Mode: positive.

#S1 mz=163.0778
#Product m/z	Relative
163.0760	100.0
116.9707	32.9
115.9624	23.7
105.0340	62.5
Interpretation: Tentative composition C10H11O2+. May be an in-source fragment. Estimated probability 0.88. Eluted at 9.9 min.
Peaks: 163.0760 C10H11O2+ precursor | 105.0340 C7H5O+ (C3H6O lost)

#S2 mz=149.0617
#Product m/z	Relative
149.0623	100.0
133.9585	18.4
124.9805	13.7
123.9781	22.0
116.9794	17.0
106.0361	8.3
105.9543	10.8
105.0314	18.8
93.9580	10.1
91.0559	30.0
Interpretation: Tentative composition C9H9O2+. This scan alone may not settle the call. Eluted at 9.5 min.

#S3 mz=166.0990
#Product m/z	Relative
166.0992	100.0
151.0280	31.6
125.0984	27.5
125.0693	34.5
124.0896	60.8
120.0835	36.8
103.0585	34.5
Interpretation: Tentative composition C8H12N3O+. This scan alone may not settle the call. Eluted at 9.1 min.

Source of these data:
Organism: Homo sapiens
Mass spectrometer: maXis
Preparation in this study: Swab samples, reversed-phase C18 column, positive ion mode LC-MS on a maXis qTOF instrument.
Material: skin swab, head
Method: C18 column, positive mode, maXis
Dataset: Surferbiome Morocco
MassIVE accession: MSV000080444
